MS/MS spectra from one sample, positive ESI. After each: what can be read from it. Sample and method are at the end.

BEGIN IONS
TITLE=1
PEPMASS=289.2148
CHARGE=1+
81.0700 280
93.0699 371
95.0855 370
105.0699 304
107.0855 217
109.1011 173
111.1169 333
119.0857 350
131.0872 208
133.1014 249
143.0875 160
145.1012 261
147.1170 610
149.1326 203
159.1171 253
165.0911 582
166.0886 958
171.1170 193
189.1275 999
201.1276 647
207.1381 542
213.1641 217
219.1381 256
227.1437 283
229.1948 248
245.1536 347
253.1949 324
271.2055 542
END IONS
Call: Tentative composition C19H29O2+. A better scan would help confirm this. Confidence 0.67. RT = 3.4 min.
Fragment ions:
- 271.2055 C19H27O+ (H2O lost)
- 253.1949 C19H25+ (2 H2O lost)
- 245.1536 C16H21O2+ (C3H8 lost)
- 229.1948 C17H25+ (C2H4O2 lost)
- 227.1437 C16H19O+ (C3H10O lost)
- 219.1381 C14H19O2+ (C5H10 lost)
- 213.1641 C16H21+ (C3H8O2 lost)
- 207.1381 C13H19O2+ (C6H10 lost)
- 201.1276 C14H17O+ (C5H12O lost)
- 189.1275 C13H17O+ (C6H12O lost)
- 171.1170 C13H15+ (C6H14O2 lost)
- 165.0911 C10H13O2+ (C9H16 lost)
- 159.1171 C12H15+ (C7H14O2 lost)
- 149.1326 C11H17+ (C8H12O2 lost)
- 147.1170 C11H15+ (C8H14O2 lost)
- 145.1012 C11H13+ (C8H16O2 lost)
- 133.1014 C10H13+ (C9H16O2 lost)
- 119.0857 C9H11+ (C10H18O2 lost)
- 111.1169 C8H15+ (C11H14O2 lost)
- 109.1011 C8H13+ (C11H16O2 lost)
- 107.0855 C8H11+ (C11H18O2 lost)
- 105.0699 C8H9+ (C11H20O2 lost)
- 95.0855 C7H11+ (C12H18O2 lost)
- 93.0699 C7H9+ (C12H20O2 lost)
- 81.0700 C6H9+

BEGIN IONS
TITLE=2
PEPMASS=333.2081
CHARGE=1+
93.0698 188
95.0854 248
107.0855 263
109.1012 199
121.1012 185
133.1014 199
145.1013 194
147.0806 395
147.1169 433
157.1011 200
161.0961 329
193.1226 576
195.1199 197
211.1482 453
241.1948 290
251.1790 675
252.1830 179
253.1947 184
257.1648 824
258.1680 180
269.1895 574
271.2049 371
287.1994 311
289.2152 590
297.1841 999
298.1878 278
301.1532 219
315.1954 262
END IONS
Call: C20H29O4+; most likely C20H28O4 as [M+H]+. No structure assigned. Confidence 0.82. RT = 3.4 min.
Chance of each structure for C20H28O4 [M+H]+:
- CC(C)(O)c1ccc2c(c1)C(O)CC1C(C)(C(=O)O)CCCC21C (19%)
- other (81%)
Fragment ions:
- 315.1954 C20H27O3+ (H2O lost)
- 297.1841 C20H25O2+ (2 H2O lost)
- 289.2152 C19H29O2+ (CO2 lost)
- 287.1994 C19H27O2+ (CH2O2 lost)
- 271.2049 C19H27O+ (CH2O3 lost)
- 269.1895 C19H25O+ (CH2O2 + H2O lost)
- 253.1947 C19H25+ (CH4O4 lost)
- 251.1790 C19H23+ (CH6O4 lost)
- 241.1948 C18H25+ (C2H4O4 lost)
- 211.1482 C16H19+ (C4H10O4 lost)
- 193.1226 C12H17O2+ (C8H12O2 lost)
- 161.0961 C11H13O+ (C9H16O3 lost)
- 157.1011 C12H13+ (C8H16O4 lost)
- 147.1169 C11H15+ (C9H14O4 lost)
- 147.0806 C10H11O+ (C10H18O3 lost)
- 145.1013 C11H13+ (C9H16O4 lost)
- 133.1014 C10H13+
- 121.1012 C9H13+
- 109.1012 C8H13+
- 107.0855 C8H11+
- 95.0854 C7H11+
- 93.0698 C7H9+

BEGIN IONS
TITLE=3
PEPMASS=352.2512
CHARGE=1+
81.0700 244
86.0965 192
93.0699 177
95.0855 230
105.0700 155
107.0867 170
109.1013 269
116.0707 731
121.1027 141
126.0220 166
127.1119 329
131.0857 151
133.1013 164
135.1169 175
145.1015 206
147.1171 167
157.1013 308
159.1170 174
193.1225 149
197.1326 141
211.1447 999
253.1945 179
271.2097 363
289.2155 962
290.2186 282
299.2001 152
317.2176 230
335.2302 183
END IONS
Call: Tentative composition C20H34NO4+. Confidence 0.58. RT = 3.4 min.
Fragment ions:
- 299.2001 C20H27O2+ (2 H2O + NH3 lost)
- 289.2155 C19H29O2+ (CH5NO2 lost)
- 253.1945 C19H25+ (CH9NO4 lost)
- 193.1225 C12H17O2+ (C8H17NO2 lost)
- 159.1170 C12H15+ (C8H19NO4 lost)
- 157.1013 C12H13+ (C8H21NO4 lost)
- 147.1171 C11H15+
- 145.1015 C11H13+
- 135.1169 C10H15+
- 133.1013 C10H13+
- 131.0857 C10H11+
- 127.1119 C8H15O+
- 109.1013 C8H13+
- 107.0867 C8H11+
- 105.0700 C8H9+
- 95.0855 C7H11+
- 93.0699 C7H9+
- 81.0700 C6H9+

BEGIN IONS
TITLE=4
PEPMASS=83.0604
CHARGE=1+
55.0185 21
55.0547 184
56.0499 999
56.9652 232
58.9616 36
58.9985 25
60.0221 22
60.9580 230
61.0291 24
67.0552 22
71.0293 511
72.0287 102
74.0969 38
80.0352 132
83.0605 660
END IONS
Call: Composition C4H7N2+; not identified further. A better scan would help confirm this. RT = 3.4 min

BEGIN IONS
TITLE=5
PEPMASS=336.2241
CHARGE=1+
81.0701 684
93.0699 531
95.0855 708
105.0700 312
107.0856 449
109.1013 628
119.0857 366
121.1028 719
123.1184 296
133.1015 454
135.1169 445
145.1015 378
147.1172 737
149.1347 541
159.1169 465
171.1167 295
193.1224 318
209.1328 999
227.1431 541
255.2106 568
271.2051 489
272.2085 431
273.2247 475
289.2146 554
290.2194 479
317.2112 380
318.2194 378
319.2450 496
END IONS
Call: C20H31O4+; most likely C20H30O4 as [M+H]+. No structure assigned. What was isolated is the M+1 isotope of that ion. Confidence 0.73. RT = 3.4 min

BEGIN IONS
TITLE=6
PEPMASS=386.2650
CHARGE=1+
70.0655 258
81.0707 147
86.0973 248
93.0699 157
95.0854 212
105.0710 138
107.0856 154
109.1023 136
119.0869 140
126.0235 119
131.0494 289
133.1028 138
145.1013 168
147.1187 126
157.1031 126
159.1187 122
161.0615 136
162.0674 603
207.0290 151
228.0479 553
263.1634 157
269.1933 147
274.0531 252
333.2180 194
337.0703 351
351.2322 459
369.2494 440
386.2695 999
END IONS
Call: Tentative composition C24H36NO3+. RT = 3.4 min

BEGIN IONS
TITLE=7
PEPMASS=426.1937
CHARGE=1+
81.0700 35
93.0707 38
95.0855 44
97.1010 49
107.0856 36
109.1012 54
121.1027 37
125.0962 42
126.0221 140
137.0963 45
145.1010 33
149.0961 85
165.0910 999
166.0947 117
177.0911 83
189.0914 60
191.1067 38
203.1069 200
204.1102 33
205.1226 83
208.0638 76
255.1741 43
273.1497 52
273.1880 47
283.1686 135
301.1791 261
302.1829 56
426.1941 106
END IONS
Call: C21H32NO6S+; most likely C21H31NO6S as [M+H]+. No structure assigned. Confidence 0.83. RT = 3.4 min.
Fragment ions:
- 426.1941 C21H32NO6S+ (precursor)
- 301.1791 C19H25O3+ (C2H7NO3S lost)
- 283.1686 C19H23O2+ (C2H9NO4S lost)
- 273.1880 C15H29O2S+ (C6H3NO4 lost)
- 273.1497 C17H21O3+ (C4H11NO3S lost)
- 255.1741 C18H23O+ (C3H9NO5S lost)
- 208.0638 C7H14NO4S+
- 205.1226 C13H17O2+
- 203.1069 C13H15O2+
- 189.0914 C12H13O2+
- 177.0911 C11H13O2+
- 165.0910 C10H13O2+
- 149.0961 C10H13O+
- 137.0963 C9H13O+
- 126.0221 C2H8NO3S+
- 125.0962 C8H13O+
- 109.1012 C8H13+
- 97.1010 C7H13+
- 95.0855 C7H11+

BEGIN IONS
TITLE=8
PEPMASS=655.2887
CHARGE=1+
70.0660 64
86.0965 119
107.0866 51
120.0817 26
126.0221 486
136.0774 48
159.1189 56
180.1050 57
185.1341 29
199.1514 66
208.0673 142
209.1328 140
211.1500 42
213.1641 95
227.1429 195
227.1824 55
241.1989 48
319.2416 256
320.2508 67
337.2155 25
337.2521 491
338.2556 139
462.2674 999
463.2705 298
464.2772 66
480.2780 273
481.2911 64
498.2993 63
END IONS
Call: C28H51N2O11S2+; most likely C28H47NO11S2 as [M+NH4]+. No structure assigned. Class: Steroids and steroid derivatives. Confidence 0.75. RT = 3.4 min.
Fragment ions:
- 241.1989 C15H29S+
- 227.1824 C14H27S+
- 227.1429 C16H19O+
- 213.1641 C16H21+
- 208.0673 C10H12N2OS+•
- 199.1514 C12H23S+
- 180.1050 C7H18NO2S+
- 126.0221 C2H8NO3S+
- 107.0866 C8H11+
- 86.0965 C5H12N+
- 70.0660 C4H8N+

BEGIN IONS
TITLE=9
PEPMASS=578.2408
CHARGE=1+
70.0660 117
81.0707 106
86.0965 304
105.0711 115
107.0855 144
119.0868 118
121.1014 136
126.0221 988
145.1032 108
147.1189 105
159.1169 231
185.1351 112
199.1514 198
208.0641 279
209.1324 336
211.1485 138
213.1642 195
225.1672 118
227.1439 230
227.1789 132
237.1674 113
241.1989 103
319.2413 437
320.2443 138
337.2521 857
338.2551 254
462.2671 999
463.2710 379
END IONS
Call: Tentatively 3-Sulfocholyltaurine, CC(CCC(=O)NCCS(=O)(=O)O)C1CCC2C3C(O)CC4CC(OS(=O)(=O)O)CCC4(C)C3CC(O)C12C or a related isomer (C26H45NO10S2, [M+H-H2O]+). Class: Steroids and steroid derivatives. Confidence 0.52. RT = 3.4 min.
Chance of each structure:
- 3-Sulfocholyltaurine, CC(CCC(=O)NCCS(=O)(=O)O)C1CCC2C3C(O)CC4CC(OS(=O)(=O)O)CCC4(C)C3CC(O)C12C as [M+H-H2O]+ (20%)
- CC(CCC(=O)NCCS(=O)(=O)O)C1CCC2C3C(OS(=O)(=O)O)CC4CC(O)CCC4(C)C3CC(O)C12C as [M+H-H2O]+ (7%)
- CC(CCC(=O)NCCS(=O)(=O)O)C1CCC2C3C(O)C=C4CC(OS(=O)(=O)O)CCC4(C)C3CCC12C as [M+H]+ (6%)
- other (67%)
Fragment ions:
- 462.2671 C22H40NO9+ (C4H4S2 lost)
- 337.2521 C24H33O+
- 319.2413 C24H31+
- 241.1989 C15H29S+
- 237.1674 C15H25S+
- 227.1789 C17H23+
- 227.1439 C16H19O+
- 225.1672 C14H25S+
- 213.1642 C16H21+
- 211.1485 C16H19+
- 209.1324 C16H17+
- 208.0641 C7H14NO4S+
- 199.1514 C12H23S+
- 185.1351 C11H21S+
- 159.1169 C12H15+
- 126.0221 C2H8NO3S+
- 121.1014 C9H13+
- 107.0855 C8H11+
- 105.0711 C8H9+
- 86.0965 C5H12N+
- 81.0707 C6H9+
- 70.0660 C4H8N+

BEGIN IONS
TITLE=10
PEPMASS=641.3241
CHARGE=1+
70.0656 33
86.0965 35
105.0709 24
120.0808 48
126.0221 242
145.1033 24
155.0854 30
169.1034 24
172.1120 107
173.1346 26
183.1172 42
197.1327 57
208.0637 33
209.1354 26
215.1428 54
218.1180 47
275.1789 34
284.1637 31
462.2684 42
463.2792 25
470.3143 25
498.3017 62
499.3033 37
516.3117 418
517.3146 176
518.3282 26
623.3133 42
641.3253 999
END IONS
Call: Losses from the precursor: H2O to 623.3133. Low-mass fragments fit 172.1120 C12H14N+, 155.0854 C12H11+, 120.0808 C8H10N+, 105.0709 C8H9+, 86.0965 C5H12N+, 70.0656 C4H8N+. RT = 3.5 min

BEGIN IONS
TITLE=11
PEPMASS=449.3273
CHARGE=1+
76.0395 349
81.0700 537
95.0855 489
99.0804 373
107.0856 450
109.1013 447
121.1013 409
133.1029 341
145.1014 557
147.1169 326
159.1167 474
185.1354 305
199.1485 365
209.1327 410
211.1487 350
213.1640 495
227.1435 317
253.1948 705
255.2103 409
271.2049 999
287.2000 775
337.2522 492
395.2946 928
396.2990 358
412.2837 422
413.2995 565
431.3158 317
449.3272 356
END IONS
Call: Losses from the precursor: H2O to 431.3158, 3 H2O to 395.2946. Low-mass fragments fit 159.1167 C12H15+, 147.1169 C11H15+, 145.1014 C11H13+, 121.1013 C9H13+, 109.1013 C8H13+, 107.0856 C8H11+, 95.0855 C7H11+, 81.0700 C6H9+, 76.0395 C2H6NO2+. Candidate ion formulas, none certain: C28H41N4O+, score 0.10. RT = 3.5 min

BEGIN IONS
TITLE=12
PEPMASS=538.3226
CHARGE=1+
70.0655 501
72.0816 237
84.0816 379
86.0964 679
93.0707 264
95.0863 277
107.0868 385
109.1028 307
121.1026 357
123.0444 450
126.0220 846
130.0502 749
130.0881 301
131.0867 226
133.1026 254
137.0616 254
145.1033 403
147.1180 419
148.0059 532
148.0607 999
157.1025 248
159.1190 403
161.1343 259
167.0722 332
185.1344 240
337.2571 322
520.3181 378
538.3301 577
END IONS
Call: Low-mass fragments fit 147.1180 C11H15+, 131.0867 C10H11+, 130.0502 C5H8NO3+, 95.0863 C7H11+, 93.0707 C7H9+, 86.0964 C5H12N+, 84.0816 C5H10N+, 72.0816 C4H10N+, 70.0655 C4H8N+. RT = 3.5 min

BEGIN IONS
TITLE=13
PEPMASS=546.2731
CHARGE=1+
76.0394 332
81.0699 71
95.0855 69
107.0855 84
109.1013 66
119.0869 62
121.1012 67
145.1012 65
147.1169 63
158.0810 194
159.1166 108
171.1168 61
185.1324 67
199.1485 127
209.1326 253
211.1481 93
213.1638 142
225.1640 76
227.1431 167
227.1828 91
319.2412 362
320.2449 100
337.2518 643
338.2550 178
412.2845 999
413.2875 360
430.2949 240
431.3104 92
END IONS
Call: Tentatively CC(CCC(=O)NCC(=O)O)C1CCC2C3C(O)CC4CC(OS(=O)(=O)O)CCC4(C)C3CC(O)C12C or a related isomer (C26H43NO9S, [M+H]+). Class: Steroids and steroid derivatives. Confidence 0.52. RT = 3.5 min.
Chance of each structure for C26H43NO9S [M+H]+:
- CC(CCC(=O)NCC(=O)O)C1CCC2C3C(O)CC4CC(OS(=O)(=O)O)CCC4(C)C3CC(O)C12C (20%)
- CC(CCC(=O)NCC(=O)O)C1CCC2C3C(OS(=O)(=O)O)CC4CC(O)CCC4(C)C3CC(O)C12C (6%)
- other (74%)
Fragment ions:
- 412.2845 C23H40O6+•
- 337.2518 C24H33O+
- 319.2412 C24H31+
- 227.1828 C14H27S+
- 227.1431 C16H19O+
- 225.1640 C17H21+
- 213.1638 C16H21+
- 211.1481 C16H19+
- 209.1326 C16H17+
- 199.1485 C15H19+
- 185.1324 C14H17+
- 171.1168 C13H15+
- 159.1166 C12H15+
- 158.0810 C7H12NO3+
- 147.1169 C11H15+
- 145.1012 C11H13+
- 121.1012 C9H13+
- 109.1013 C8H13+
- 107.0855 C8H11+
- 95.0855 C7H11+
- 81.0699 C6H9+
- 76.0394 C2H6NO2+

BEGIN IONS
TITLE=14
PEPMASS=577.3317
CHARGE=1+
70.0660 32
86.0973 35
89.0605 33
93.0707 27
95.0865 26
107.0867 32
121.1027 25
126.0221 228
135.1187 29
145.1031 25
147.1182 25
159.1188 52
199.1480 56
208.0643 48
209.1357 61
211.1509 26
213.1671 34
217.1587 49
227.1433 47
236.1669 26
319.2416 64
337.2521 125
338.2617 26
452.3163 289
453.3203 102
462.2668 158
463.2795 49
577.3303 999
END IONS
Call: Tentative composition C31H49N2O6S+. Class: Steroids and steroid derivatives. Confidence 0.76. RT = 3.5 min.
Fragment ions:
- 577.3303 C31H49N2O6S+ (precursor)
- 236.1669 C11H26NO2S+
- 227.1433 C16H19O+
- 217.1587 C15H21O+
- 213.1671 C13H25S+
- 211.1509 C13H23S+
- 209.1357 C13H21S+
- 208.0643 C7H14NO4S+
- 199.1480 C15H19+
- 126.0221 C2H8NO3S+
- 107.0867 C8H11+
- 95.0865 C7H11+
- 93.0707 C7H9+
- 86.0973 C5H12N+
- 70.0660 C4H8N+

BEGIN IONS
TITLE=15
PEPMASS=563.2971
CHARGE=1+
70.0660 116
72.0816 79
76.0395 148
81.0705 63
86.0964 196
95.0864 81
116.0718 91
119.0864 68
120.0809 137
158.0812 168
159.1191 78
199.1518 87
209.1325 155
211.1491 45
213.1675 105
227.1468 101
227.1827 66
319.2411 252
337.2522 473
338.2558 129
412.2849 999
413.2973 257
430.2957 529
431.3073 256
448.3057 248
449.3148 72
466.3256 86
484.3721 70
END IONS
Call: Tentatively CC(CCC(=O)NCC(=O)O)C1CCC2C3C(O)CC4CC(OS(=O)(=O)O)CCC4(C)C3CC(O)C12C or a related isomer (C26H43NO9S, [M+NH4]+). Confidence 0.52. RT = 3.5 min.
Chance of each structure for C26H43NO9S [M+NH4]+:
- CC(CCC(=O)NCC(=O)O)C1CCC2C3C(O)CC4CC(OS(=O)(=O)O)CCC4(C)C3CC(O)C12C (27%)
- CC(CCC(=O)NCC(=O)O)C1CCC2C3C(OS(=O)(=O)O)CC4CC(O)CCC4(C)C3CC(O)C12C (8%)
- other (65%)
Fragment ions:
- 430.2957 C23H44NO4S+ (C3H3NO5 lost)
- 412.2849 C23H40O6+•
- 227.1827 C14H27S+
- 227.1468 C13H23OS+
- 213.1675 C13H25S+
- 211.1491 C16H19+
- 199.1518 C12H23S+
- 158.0812 C7H12NO3+
- 120.0809 C8H10N+
- 119.0864 C9H11+
- 116.0718 C5H10NO2+
- 95.0864 C7H11+
- 86.0964 C5H12N+
- 81.0705 C6H9+
- 76.0395 C2H6NO2+
- 72.0816 C4H10N+
- 70.0660 C4H8N+

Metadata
Sample origin: Mus musculus
Acquired on: Q-Exactive
Preparation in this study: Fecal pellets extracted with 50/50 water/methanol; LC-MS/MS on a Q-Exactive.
Sample: time: collection 12; extract: 50/50 water/methanol; medium: high-fat diet; latitude and longitude as deposited: 32.84 N, 117.26 W; cage: 7; setting: On counter; genotype: LDLR knockout; treatment: room air control; dose: 6 weeks; material: feces
Dataset: Mouse Fecal Metabolites
